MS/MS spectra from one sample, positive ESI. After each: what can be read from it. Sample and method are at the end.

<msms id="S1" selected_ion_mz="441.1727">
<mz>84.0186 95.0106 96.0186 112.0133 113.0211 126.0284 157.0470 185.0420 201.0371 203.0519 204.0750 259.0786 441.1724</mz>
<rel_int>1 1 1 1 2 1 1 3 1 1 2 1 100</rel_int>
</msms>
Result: [M+Na]+ of C19H30O10; a weak lead is COc1cc(CCCO)ccc1OC(CO)COC1OC(CO)C(O)C(O)C1O or something close to it. Energy setting: 27.5.
Assigned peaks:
  441.1724: C19H30NaO10+ precursor
  259.0786: C9H16NaO7+
  204.0750: C10H13NaO3+•
  203.0519: C6H12NaO6+
  201.0371: C6H10NaO6+
  185.0420: C6H10NaO5+
  157.0470: C5H10NaO4+
  113.0211: C3H6NaO3+
  95.0106: C3H4NaO2+
Possible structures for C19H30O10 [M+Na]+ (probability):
  COc1cc(CCCO)ccc1OC(CO)COC1OC(CO)C(O)C(O)C1O (17%)
  CCC(O)c1ccc(OC(CO)COC2OC(CO)C(O)C(O)C2O)c(OC)c1 (4%)
  none of these (79%)

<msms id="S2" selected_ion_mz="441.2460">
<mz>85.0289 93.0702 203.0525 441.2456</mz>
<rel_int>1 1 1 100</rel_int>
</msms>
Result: Ion C21H38NaO8+, likely [M+Na]+ of C21H38O8; structure open. Energy setting: 27.5.
Assigned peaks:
  441.2456: C21H38NaO8+ precursor
  203.0525: C6H12NaO6+
  93.0702: C7H9+
  85.0289: C4H5O2+
Possible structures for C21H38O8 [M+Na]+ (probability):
  Pumilaside A, CC(C)C1CCC2(C)C(O)CCC(C)(O)C2C1OC1OC(CO)C(O)C(O)C1O (37%)
  CC(C)(O)C1CCC2(C)C(O)CCC(C)(OC3OC(CO)C(O)C(O)C3O)C2C1 (9%)
  CC1(O)CCC(O)C2(C)CCC(C(C)(C)OC3OC(CO)C(O)C(O)C3O)CC12 (7%)
  none of these (47%)

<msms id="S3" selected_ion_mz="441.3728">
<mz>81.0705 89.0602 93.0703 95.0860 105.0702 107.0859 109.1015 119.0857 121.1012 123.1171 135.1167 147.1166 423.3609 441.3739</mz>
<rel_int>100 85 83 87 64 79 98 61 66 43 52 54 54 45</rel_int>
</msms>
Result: Ion C30H49O2+, likely [M+H]+ of C30H48O2; structure open. Energy setting: 27.5.
Assigned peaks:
  441.3739: C30H49O2+ precursor
  423.3609: C30H47O+
  147.1166: C11H15+
  135.1167: C10H15+
  123.1171: C9H15+
  121.1012: C9H13+
  119.0857: C9H11+
  109.1015: C8H13+
  107.0859: C8H11+
  105.0702: C8H9+
  95.0860: C7H11+
  93.0703: C7H9+
  81.0705: C6H9+

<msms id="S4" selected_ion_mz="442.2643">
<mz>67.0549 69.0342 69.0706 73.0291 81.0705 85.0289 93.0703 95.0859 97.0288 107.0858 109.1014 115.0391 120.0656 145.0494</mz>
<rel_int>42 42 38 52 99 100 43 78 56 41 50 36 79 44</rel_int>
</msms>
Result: Best ion formula, uncertain: C19H40NO10+. Energy setting: 27.5.
Assigned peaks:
  145.0494: C6H9O4+
  115.0391: C5H7O3+
  109.1014: C8H13+
  107.0858: C8H11+
  97.0288: C5H5O2+
  95.0859: C7H11+
  93.0703: C7H9+
  85.0289: C4H5O2+
  81.0705: C6H9+
  73.0291: C3H5O2+
  69.0706: C5H9+
  69.0342: C4H5O+
  67.0549: C5H7+

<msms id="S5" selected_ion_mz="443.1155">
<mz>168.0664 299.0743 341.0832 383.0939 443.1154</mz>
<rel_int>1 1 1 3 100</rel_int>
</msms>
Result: Ion C17H24NaO12+, likely [M+Na]+ of C17H24O12; structure open. Energy setting: 27.5.
Assigned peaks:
  443.1154: C17H24NaO12+ precursor
  383.0939: C15H20NaO10+
  341.0832: C13H18NaO9+
  299.0743: C11H16NaO8+
Possible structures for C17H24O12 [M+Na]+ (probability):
  hexamethyl pentane-1,2,2,3,4,5-hexacarboxylate, COC(=O)CC(C(=O)OC)C(C(=O)OC)C(CC(=O)OC)(C(=O)OC)C(=O)OC (13%)
  CC(=O)OCC(OC(C)=O)C1OC(O)C(OC(C)=O)C(OC(C)=O)C1OC(C)=O (12%)
  methyl (2S,3S,4R,5R)-2,3,4,5,6-pentaacetyloxyhexanoate, COC(=O)C(OC(C)=O)C(OC(C)=O)C(OC(C)=O)C(COC(C)=O)OC(C)=O (10%)
  2,3,4,5,5-pentaacetyloxypentyl acetate, CC(=O)OCC(OC(C)=O)C(OC(C)=O)C(OC(C)=O)C(OC(C)=O)OC(C)=O (8%)
  CC(=O)OC(C=O)C(OC(C)=O)C(OC(C)=O)C(OC(C)=O)C(CO)OC(C)=O (5%)
  none of these (52%)

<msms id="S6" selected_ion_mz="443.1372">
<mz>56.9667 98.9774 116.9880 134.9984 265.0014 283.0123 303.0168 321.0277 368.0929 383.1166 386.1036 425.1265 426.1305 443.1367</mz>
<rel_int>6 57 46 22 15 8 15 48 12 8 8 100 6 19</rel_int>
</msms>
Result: Neutral losses: H2O to 425.1265. Formula candidates: C19H22F3N4O3S+ (90% of fragment height). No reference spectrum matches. Energy setting: 27.5.

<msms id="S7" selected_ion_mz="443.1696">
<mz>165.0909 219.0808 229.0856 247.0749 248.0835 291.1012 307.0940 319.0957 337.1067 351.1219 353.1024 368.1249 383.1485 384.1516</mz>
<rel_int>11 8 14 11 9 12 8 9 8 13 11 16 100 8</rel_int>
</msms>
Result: Ion C24H27O8+, likely [M+H]+ of C24H26O8; structure open. Energy setting: 27.5.
Assigned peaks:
  383.1485: C22H23O6+
  368.1249: C21H20O6+•
  353.1024: C20H17O6+
  351.1219: C21H19O5+
  337.1067: C20H17O5+
  291.1012: C19H15O3+
  247.0749: C17H11O2+
  229.0856: C14H13O3+
  219.0808: C16H11O+
  165.0909: C10H13O2+

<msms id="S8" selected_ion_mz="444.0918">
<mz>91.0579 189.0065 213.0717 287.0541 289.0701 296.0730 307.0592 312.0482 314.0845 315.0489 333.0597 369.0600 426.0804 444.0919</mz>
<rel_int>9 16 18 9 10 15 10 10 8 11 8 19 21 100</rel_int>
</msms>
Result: Neutral losses: H2O to 426.0804, C2H5NO2 to 369.0600, C5H7NO3 to 315.0489. Formula candidates: C22H19FNO6S+ (96% of fragment height). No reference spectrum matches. Energy setting: 27.5.

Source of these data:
Species named by the depositors: Clematis chinensis
Acquired on: Q Exactive
Study: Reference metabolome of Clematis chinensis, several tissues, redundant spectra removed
